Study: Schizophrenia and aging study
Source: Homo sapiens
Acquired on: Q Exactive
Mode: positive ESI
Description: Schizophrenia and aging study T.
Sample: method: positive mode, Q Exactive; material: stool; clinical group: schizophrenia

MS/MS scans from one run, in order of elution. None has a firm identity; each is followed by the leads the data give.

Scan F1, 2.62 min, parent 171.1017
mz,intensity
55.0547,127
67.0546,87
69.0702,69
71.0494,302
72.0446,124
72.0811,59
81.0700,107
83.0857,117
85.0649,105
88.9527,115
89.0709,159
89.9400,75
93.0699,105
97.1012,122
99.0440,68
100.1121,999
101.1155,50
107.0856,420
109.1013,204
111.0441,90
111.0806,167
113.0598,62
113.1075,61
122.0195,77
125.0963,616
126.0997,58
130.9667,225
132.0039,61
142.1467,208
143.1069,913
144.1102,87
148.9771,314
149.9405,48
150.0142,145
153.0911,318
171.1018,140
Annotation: Likely formula C9H14O3 ([M+H]+, ion C9H15O3+).

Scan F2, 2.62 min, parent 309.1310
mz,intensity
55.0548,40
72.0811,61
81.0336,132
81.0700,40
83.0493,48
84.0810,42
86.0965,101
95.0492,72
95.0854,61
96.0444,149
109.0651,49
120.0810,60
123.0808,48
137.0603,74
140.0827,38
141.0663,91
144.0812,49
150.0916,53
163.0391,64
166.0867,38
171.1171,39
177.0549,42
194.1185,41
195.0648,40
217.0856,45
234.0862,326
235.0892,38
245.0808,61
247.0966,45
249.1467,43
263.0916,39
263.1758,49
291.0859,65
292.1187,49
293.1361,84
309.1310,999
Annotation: Formula candidates: C12H17N6O4+ (83% of fragment height). Small ions: 141.0663 C6H9N2O2+, 137.0603 C8H9O2+, 96.0444 C5H6NO+, 95.0854 C7H11+, 95.0492 C6H7O+, 86.0965 C5H12N+, 81.0336 C5H5O+, 72.0811 C4H10N+. Often a marker: 86.0965 (leucine or isoleucine immonium); isomers are possible.

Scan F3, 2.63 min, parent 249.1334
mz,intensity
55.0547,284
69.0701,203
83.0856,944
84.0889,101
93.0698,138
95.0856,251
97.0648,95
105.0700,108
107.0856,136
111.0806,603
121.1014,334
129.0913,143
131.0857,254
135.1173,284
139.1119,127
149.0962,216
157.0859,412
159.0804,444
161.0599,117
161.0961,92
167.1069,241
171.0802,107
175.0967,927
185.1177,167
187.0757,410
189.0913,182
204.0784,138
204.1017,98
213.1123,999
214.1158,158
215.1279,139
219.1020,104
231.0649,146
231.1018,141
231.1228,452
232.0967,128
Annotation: Tentatively the lipid MG 8:1;O2 (C11H20O6, [M+H]+).

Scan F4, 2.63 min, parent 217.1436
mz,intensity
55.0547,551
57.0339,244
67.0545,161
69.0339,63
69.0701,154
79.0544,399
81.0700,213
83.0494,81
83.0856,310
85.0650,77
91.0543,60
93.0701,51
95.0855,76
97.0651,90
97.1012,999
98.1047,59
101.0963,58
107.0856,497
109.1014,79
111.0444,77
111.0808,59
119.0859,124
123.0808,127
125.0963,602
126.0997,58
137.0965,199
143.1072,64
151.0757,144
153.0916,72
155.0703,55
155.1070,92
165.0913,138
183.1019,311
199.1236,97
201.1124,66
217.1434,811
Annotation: Main product ions: 125.0963 C8H13O+, 107.0856 C8H11+, 97.1012 C7H13+, 55.0547 C4H7+. Tentatively the lipid MG 8:0;O (C11H22O5, [M+H-H2O]+).

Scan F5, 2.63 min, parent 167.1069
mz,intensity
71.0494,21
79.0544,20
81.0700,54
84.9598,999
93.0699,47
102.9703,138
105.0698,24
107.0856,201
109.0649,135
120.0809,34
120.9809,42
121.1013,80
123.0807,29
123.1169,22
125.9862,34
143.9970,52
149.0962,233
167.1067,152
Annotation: The ion is C10H15O2+. Much of the strong signal is not assigned to this ion.

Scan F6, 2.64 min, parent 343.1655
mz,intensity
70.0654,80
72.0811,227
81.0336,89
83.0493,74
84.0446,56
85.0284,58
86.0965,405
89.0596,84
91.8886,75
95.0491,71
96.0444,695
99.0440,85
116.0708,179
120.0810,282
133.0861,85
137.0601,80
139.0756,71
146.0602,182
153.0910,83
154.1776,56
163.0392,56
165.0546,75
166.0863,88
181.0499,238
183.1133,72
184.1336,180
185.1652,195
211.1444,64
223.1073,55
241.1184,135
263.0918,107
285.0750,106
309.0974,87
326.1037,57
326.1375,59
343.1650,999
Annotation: Likely formula C19H22N2O4 ([M+H]+, ion C19H23N2O4+). Class: Carboxylic acids and derivatives. This scan alone may not settle the call.

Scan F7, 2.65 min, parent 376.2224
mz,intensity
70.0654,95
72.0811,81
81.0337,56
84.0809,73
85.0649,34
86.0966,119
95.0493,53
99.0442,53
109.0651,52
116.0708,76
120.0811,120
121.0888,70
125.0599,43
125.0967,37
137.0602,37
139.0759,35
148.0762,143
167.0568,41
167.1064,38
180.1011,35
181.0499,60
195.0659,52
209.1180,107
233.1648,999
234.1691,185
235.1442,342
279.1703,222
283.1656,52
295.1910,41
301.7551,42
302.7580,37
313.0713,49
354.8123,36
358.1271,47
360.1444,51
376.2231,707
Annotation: Tentative composition C20H30N3O4+.
Chance of each structure for C20H29N3O4 [M+H]+: 0.29 Leu-Phe-Pro, CC(C)CC(N)C(=O)NC(Cc1ccccc1)C(=O)N1CCCC1C(=O)O; 0.11 Ile-Phe-Pro, CCC(C)C(N)C(=O)NC(Cc1ccccc1)C(=O)N1CCCC1C(=O)O; 0.07 Phe-Ile-Pro, CCC(C)C(NC(=O)C(N)Cc1ccccc1)C(=O)N1CCCC1C(=O)O; 0.05 Phe-Leu-Pro, CC(C)CC(NC(=O)C(N)Cc1ccccc1)C(=O)N1CCCC1C(=O)O; 0.48 something else

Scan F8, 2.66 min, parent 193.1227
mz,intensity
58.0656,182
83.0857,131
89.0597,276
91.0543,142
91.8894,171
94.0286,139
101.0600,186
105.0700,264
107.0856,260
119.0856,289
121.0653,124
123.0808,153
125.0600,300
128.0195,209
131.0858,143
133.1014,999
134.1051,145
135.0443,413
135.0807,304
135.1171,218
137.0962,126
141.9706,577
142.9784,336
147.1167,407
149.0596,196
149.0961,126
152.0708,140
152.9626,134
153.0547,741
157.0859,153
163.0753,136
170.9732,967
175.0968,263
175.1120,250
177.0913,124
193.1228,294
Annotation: Precursor loses H2O to 175.1120, CH2O2 to 147.1167, C2H4O2 to 133.1014, C5H8 to 125.0600. Small ions: 147.1167 C11H15+, 135.0807 C9H11O+, 133.1014 C10H13+, 125.0600 C7H9O2+, 119.0856 C9H11+, 107.0856 C8H11+, 105.0700 C8H9+, 89.0597 C4H9O2+. Often a marker: 89.0597 (polyethylene glycol unit); isomers are possible.

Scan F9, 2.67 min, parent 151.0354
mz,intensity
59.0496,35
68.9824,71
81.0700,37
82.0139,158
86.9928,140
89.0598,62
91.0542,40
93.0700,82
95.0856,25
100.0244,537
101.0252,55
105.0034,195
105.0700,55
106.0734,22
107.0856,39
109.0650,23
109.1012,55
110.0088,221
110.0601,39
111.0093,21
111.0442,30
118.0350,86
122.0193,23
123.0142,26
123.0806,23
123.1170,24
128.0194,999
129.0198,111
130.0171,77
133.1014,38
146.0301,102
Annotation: Reads as magnesium adduct ion (MgC5H7N2O2+).

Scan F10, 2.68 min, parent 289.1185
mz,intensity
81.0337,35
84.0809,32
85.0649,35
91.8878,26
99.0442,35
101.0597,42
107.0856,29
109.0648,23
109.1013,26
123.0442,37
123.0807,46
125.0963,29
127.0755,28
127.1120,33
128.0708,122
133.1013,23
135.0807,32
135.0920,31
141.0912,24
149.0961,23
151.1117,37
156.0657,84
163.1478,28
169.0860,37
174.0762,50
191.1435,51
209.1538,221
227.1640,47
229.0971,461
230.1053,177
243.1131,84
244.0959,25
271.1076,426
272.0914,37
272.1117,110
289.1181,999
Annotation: Likely formula C15H16N2O4 ([M+H]+, ion C15H17N2O4+).

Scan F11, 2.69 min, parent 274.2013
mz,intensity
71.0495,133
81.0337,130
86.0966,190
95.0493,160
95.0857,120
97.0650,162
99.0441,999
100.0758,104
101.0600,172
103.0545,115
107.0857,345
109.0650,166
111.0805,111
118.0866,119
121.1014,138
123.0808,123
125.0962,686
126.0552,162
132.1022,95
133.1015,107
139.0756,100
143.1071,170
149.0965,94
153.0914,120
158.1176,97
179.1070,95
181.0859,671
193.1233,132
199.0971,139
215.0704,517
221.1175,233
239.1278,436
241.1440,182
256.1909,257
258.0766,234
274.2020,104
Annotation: Main product ions: 125.0962 C8H13O+, 107.0857 C8H11+, 99.0441 C5H7O2+. Tentative composition C14H28NO4+.

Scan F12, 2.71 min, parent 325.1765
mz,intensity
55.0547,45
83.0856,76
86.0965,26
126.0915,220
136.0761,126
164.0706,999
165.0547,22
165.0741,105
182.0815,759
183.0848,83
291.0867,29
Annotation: Tentative composition C16H25N2O5+. This scan alone may not settle the call.

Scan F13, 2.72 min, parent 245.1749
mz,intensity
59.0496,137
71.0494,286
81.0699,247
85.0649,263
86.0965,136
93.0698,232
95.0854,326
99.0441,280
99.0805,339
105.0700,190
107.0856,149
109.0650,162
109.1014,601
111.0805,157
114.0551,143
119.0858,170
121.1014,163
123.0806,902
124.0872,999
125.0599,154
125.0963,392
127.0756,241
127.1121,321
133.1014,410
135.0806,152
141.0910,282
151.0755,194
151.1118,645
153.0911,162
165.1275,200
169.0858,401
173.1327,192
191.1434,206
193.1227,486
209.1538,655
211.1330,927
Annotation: Precursor loses 2 H2O to 209.1538, 3 H2O to 191.1434. Small ions: 141.0910 C8H13O2+, 127.1121 C8H15O+, 125.0963 C8H13O+, 124.0872 C6H10N3+, 109.1014 C8H13+, 99.0805 C6H11O+, 95.0854 C7H11+, 71.0494 C4H7O+.

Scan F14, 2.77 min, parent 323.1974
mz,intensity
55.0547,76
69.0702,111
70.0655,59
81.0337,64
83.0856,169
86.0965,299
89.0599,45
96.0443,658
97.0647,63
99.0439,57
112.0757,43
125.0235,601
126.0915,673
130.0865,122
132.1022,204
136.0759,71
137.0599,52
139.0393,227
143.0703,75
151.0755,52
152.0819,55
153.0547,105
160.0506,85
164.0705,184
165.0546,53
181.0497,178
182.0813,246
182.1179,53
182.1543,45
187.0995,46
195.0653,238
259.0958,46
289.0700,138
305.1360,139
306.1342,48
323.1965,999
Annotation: Formula candidates: C17H27N2O4+ (88% of fragment height). Small ions: 139.0393 C7H7O3+, 132.1022 C6H14NO2+, 130.0865 C6H12NO2+, 126.0915 C7H12NO+, 125.0235 C6H5O3+, 96.0443 C5H6NO+, 86.0965 C5H12N+, 83.0856 C6H11+. Often a marker: 86.0965 (leucine or isoleucine immonium); isomers are possible.

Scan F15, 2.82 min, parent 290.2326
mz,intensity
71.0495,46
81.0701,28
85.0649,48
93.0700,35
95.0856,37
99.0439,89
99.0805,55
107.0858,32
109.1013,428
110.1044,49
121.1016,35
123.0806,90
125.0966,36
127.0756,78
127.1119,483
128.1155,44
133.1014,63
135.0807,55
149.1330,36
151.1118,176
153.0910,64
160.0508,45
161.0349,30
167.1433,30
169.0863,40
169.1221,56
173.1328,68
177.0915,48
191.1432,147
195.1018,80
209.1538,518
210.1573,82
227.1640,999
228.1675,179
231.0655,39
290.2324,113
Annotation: Fragment formulas: 227.1640 C13H23O3+, 209.1538 C13H21O2+, 191.1432 C13H19O+, 151.1118 C10H15O+, 127.1119 C8H15O+, 109.1013 C8H13+. Likely formula C15H28O4 ([M+NH4]+, ion C15H32NO4+).

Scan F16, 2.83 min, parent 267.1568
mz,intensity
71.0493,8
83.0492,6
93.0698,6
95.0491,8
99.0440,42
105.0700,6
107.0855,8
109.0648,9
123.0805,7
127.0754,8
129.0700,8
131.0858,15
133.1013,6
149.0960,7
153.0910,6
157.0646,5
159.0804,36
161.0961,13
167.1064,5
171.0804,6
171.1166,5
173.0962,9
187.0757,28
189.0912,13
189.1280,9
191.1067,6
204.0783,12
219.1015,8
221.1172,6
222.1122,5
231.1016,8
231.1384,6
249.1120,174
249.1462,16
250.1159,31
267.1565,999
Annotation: Tentative composition C13H24NaO4+. This ion alone may not settle the call.
